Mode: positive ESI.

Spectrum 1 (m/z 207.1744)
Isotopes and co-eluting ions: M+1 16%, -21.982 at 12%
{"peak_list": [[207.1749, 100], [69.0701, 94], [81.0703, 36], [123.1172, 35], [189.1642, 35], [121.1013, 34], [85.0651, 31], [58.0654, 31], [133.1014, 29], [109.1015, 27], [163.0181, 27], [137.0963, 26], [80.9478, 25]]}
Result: [M+H]+ of C14H22O; best candidate, uncertain: CC(=O)C(C)=CC1C(C)=CCCC1(C)C. Likely class: Prenol lipids. It comes off at 391 s. Collision energy 35.
Fragment ions: 69.0701: C5H9+ loss of C9H14O; 81.0703: C6H9+ loss of C8H14O; 85.0651: C5H9O+ loss of C9H14; 109.1015: C8H13+ loss of C6H10O; 121.1013: C9H13+ loss of C5H10O; 123.1172: C9H15+ loss of C5H8O; 133.1014: C10H13+ loss of C4H10O; 137.0963: C9H13O+ loss of C5H10; 189.1642: C14H21+ loss of H2O; 207.1749: precursor
Ranked candidates for C14H22O [M+H]+: 0.65 CC(=O)C(C)=CC1C(C)=CCCC1(C)C; 0.35 none of these

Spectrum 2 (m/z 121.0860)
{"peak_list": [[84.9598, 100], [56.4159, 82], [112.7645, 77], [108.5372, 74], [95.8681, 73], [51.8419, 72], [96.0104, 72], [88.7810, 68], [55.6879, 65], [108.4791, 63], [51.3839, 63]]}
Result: Ion formula probably C5H13O3+. Some main peaks are unassigned, so the spectrum may be mixed. The spectrum may be mixed. It comes off at 389 s. Collision energy 35.

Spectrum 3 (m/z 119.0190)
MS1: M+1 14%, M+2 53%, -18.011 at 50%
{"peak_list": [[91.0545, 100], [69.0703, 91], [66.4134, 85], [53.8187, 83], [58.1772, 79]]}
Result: Likely magnesium adduct ion: MgC2H7O4+. This scan alone may not settle the call. It comes off at 387 s. Collision energy 35.

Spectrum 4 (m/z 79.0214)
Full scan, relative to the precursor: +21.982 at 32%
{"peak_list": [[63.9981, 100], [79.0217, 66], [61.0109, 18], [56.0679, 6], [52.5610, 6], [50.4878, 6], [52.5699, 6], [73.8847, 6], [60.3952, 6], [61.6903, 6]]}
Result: [M+H]+ of C2H6OS; best candidate, uncertain: Dimethyl sulfoxide, C[S+](C)[O-]. Likely class: Sulfoxides. It comes off at 387 s. Collision energy 35.
Fragment ions: 61.0109: C2H5S+ loss of H2O; 79.0217: precursor
Ranked candidates for C2H6OS [M+H]+: 0.57 Dimethyl sulfoxide, C[S+](C)[O-]; 0.11 2-Mercaptoethanol, OCCS; 0.03 CC[SH]=O; 0.29 none of these

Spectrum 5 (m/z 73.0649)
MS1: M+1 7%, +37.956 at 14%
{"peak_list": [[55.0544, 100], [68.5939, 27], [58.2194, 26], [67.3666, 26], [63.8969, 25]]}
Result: The ion is C4H9O+. Some main peaks are unassigned, so the spectrum may be mixed. It comes off at 389 s. Collision energy 35.

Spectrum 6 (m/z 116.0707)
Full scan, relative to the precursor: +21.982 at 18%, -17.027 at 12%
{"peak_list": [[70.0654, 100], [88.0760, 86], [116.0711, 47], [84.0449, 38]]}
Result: C5H10NO2+; most likely C5H9NO2 as [M+H]+. No structure assigned. Likely class: Carboxylic acids and derivatives. It comes off at 391 s. Collision energy 35.
Fragment ions: 70.0654: C4H8N+ loss of CH2O2; 84.0449: C4H6NO+ loss of CH4O; 88.0760: C4H10NO+ loss of CO; 116.0711: precursor

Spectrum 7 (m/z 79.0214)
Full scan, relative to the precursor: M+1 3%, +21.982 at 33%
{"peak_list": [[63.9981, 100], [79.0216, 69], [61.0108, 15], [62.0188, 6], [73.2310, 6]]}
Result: Dimethyl sulfoxide, C[S+](C)[O-]; C2H6OS, [M+H]+. No standard was run. It comes off at 392 s. Collision energy 35.
Fragment ions: 61.0108: C2H5S+ loss of H2O; 79.0216: precursor
Ranked candidates for C2H6OS [M+H]+: 0.90 Dimethyl sulfoxide, C[S+](C)[O-]; 0.10 none of these

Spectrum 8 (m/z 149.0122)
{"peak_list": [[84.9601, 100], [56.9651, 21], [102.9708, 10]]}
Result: Likely calcium adduct ion: CaC3H9O4+. The spectrum may be mixed. It comes off at 385 s. Collision energy 35.

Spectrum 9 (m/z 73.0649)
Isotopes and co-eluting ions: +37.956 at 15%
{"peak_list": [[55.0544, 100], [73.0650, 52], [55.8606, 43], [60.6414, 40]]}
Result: The ion is C4H9O+. This scan alone may not settle the call. It comes off at 394 s. Collision energy 35.
Fragment ions: 55.0544: C4H7+ loss of H2O; 73.0650: precursor
Ranked candidates for C4H8O [M+H]+: 0.13 2-methylpropanal, CC(C)C=O; 0.06 Butanone, CCC(C)=O; 0.81 none of these

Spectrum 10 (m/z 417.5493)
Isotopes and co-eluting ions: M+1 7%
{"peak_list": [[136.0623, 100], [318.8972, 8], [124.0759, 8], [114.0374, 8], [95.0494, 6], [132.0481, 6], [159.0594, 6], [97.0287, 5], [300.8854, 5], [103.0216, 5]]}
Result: Low-mass fragments fit 136.0623 C5H6N5+, 124.0759 C7H10NO+, 97.0287 C5H5O2+, 95.0494 C6H7O+. Possible markers: 136.0623 (protonated adenine). Formula: undetermined. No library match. It comes off at 388 s. Collision energy 35.

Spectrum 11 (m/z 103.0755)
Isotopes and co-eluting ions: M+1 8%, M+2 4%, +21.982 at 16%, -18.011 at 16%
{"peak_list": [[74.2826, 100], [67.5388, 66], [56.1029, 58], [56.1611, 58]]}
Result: Ion formula probably C5H11O2+. This scan alone may not settle the call. Some main peaks are unassigned, so the spectrum may be mixed. It comes off at 387 s. Collision energy 35.

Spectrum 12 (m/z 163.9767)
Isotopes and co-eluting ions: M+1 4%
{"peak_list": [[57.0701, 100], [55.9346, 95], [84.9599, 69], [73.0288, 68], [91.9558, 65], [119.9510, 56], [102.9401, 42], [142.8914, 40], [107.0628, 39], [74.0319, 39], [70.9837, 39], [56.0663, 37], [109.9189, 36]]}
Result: Likely iron adduct ion: FeC3H8O4+. It comes off at 394 s. Collision energy 35.

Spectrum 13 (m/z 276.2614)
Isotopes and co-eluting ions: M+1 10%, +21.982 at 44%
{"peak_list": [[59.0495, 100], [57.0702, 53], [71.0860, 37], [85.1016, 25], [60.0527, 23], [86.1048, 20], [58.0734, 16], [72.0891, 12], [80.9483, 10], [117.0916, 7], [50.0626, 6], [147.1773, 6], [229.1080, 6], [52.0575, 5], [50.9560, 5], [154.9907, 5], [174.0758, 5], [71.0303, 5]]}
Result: C16H35O3+; most likely C16H34O3 as [M+H]+. No structure assigned. The selected precursor is its M+1 isotope peak. It comes off at 388 s. Collision energy 35.

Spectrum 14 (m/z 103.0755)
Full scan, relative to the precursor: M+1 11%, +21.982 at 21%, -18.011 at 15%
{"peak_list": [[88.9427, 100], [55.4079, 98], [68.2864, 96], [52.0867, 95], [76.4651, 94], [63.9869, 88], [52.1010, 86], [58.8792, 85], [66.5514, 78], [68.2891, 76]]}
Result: The ion is C5H11O2+. This scan alone may not settle the call. Some main peaks are unassigned, so the spectrum may be mixed. It comes off at 392 s. Collision energy 35.

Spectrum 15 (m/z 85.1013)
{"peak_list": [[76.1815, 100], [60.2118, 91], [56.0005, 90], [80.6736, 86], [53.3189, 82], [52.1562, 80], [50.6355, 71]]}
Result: Ion formula probably C6H13+. This scan alone may not settle the call. Some main peaks are unassigned, so the spectrum may be mixed. The spectrum may be mixed. It comes off at 385 s. Collision energy 35.

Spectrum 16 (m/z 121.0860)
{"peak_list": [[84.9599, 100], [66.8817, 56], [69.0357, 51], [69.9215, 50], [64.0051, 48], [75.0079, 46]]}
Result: Ion formula probably C5H13O3+. Some main peaks are unassigned, so the spectrum may be mixed. The spectrum may be mixed. It comes off at 394 s. Collision energy 35.

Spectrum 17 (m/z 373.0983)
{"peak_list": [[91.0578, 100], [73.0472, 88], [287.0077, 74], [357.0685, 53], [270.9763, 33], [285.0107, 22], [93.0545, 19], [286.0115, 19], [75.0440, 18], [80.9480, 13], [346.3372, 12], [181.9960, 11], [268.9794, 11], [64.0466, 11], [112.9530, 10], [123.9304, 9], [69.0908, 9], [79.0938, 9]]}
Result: Reads as siloxane background ion. It comes off at 386 s. Collision energy 35.

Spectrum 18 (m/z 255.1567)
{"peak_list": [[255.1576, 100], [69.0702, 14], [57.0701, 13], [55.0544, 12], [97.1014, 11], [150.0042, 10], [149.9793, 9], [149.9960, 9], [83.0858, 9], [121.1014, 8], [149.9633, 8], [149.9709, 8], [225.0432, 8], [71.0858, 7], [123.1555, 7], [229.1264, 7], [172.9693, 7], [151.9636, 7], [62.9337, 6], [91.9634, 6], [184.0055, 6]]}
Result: The ion is C12H24NaO4+. This ion alone may not settle the call. The spectrum may be mixed. It comes off at 392 s. Collision energy 35.

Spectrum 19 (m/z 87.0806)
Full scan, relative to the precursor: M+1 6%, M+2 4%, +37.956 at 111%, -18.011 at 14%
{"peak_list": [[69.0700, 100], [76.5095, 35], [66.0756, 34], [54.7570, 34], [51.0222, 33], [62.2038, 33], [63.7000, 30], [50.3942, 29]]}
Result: The ion is C5H11O+. Some main peaks are unassigned, so the spectrum may be mixed. It comes off at 390 s. Collision energy 35.

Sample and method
Sample origin: Vibrio cholerae
Mass spectrometer: Thermo Fusion Orbitrap
Material: bacterial cells
Strain: N16961 background
Method: rp pos
Sample: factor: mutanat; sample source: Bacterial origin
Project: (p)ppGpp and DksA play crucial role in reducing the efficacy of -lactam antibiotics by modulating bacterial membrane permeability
